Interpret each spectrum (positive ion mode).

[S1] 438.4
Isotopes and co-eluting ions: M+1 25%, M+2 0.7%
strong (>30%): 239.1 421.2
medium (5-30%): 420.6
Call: Tentative composition C23H52NO6+. The call may need more than this one scan. Retention 20.5 min. Collision energy 35.

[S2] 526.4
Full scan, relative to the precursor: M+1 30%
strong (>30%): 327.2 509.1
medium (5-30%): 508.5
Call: Tentative composition C27H60NO8+. The call may need more than this one scan. (p = 0.73). Retention 20.3 min. Collision energy 35.

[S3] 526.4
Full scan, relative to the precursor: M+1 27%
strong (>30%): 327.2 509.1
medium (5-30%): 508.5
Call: Tentative composition C27H60NO8+. The call may need more than this one scan. Retention 21.0 min. Collision energy 35.

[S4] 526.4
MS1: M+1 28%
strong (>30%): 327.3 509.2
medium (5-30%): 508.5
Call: Tentative composition C27H60NO8+. The call may need more than this one scan. Retention 21.2 min. Collision energy 35.

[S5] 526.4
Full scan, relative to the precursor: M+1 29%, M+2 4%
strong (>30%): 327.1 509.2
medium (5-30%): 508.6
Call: Tentative composition C27H60NO8+. The call may need more than this one scan. Retention 21.5 min. Collision energy 35.

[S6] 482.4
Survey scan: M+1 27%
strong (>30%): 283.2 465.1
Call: Tentative composition C25H56NO7+. The call may need more than this one scan. Retention 20.9 min. Collision energy 35.

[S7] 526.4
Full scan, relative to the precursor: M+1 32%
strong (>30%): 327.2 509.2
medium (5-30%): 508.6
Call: Tentative composition C27H60NO8+. The call may need more than this one scan. Retention 22.0 min. Collision energy 35.

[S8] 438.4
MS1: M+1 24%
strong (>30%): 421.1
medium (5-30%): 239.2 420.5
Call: Tentative composition C23H52NO6+. The call may need more than this one scan. Retention 20.2 min. Collision energy 35.

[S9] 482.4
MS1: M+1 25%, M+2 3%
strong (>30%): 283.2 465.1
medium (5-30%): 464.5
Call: Tentative composition C25H56NO7+. The call may need more than this one scan. Retention 21.4 min. Collision energy 35.

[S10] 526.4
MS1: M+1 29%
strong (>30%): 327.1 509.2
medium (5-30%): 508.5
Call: Tentative composition C27H60NO8+. The call may need more than this one scan. Retention 21.1 min. Collision energy 35.

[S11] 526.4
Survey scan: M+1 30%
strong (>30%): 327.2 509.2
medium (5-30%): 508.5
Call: Tentative composition C27H60NO8+. The call may need more than this one scan. Retention 20.6 min. Collision energy 35.

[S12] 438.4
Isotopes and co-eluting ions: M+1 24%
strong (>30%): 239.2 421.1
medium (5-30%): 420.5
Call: Tentative composition C23H52NO6+. The call may need more than this one scan. Retention 20.8 min. Collision energy 35.

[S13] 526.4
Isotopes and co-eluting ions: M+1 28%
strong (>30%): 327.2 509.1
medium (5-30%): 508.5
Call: Tentative composition C27H60NO8+. The call may need more than this one scan. Retention 21.0 min. Collision energy 35.

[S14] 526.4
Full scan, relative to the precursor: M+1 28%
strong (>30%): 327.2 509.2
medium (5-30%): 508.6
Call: Tentative composition C27H60NO8+. The call may need more than this one scan. Retention 20.4 min. Collision energy 35.

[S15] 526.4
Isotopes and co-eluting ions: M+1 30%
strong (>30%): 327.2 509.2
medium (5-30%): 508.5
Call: Tentative composition C27H60NO8+. The call may need more than this one scan. (p = 0.73). Retention 22.0 min. Collision energy 35.

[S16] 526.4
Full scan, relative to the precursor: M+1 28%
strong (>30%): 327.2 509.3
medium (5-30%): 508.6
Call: Tentative composition C27H60NO8+. The call may need more than this one scan. Retention 22.2 min. Collision energy 35.

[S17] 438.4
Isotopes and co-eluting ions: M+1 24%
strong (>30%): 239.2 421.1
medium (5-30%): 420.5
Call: Tentative composition C23H52NO6+. The call may need more than this one scan. Retention 21.5 min. Collision energy 35.

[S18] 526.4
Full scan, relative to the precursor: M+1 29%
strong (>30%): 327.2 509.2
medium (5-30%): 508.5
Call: Tentative composition C27H60NO8+. The call may need more than this one scan. Retention 21.5 min. Collision energy 35.

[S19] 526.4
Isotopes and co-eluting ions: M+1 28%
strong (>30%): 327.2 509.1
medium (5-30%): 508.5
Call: Tentative composition C27H60NO8+. The call may need more than this one scan. Retention 21.3 min. Collision energy 35.

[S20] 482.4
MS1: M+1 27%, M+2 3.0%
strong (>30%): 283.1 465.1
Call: Tentative composition C25H56NO7+. The call may need more than this one scan. Retention 21.5 min. Collision energy 35.

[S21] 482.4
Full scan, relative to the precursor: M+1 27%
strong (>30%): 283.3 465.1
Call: Tentative composition C25H56NO7+. The call may need more than this one scan. Retention 20.8 min. Collision energy 35.

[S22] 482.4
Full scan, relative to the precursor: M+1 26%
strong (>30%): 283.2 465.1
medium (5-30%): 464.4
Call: Tentative composition C25H56NO7+. The call may need more than this one scan. Retention 20.8 min. Collision energy 35.

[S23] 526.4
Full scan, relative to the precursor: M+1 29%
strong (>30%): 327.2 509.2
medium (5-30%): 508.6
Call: Tentative composition C27H60NO8+. The call may need more than this one scan. Retention 20.9 min. Collision energy 35.

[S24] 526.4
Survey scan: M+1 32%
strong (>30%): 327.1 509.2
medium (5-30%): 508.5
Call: Tentative composition C27H60NO8+. The call may need more than this one scan. Retention 21.4 min. Collision energy 35.

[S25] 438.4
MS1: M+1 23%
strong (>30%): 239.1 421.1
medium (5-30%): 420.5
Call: Tentative composition C23H52NO6+. The call may need more than this one scan. Retention 21.3 min. Collision energy 35.

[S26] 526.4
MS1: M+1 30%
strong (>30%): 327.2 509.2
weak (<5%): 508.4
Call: Tentative composition C27H60NO8+. The call may need more than this one scan. Retention 22.2 min. Collision energy 35.

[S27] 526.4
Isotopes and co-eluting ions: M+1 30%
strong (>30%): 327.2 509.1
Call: Tentative composition C27H60NO8+. The call may need more than this one scan. Retention 21.1 min. Collision energy 35.

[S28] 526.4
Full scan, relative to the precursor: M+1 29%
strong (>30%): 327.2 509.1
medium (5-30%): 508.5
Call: Tentative composition C27H60NO8+. The call may need more than this one scan. Retention 21.1 min. Collision energy 35.

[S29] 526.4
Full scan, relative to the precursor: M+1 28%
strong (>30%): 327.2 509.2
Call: Tentative composition C27H60NO8+. The call may need more than this one scan. Retention 21.5 min. Collision energy 35.
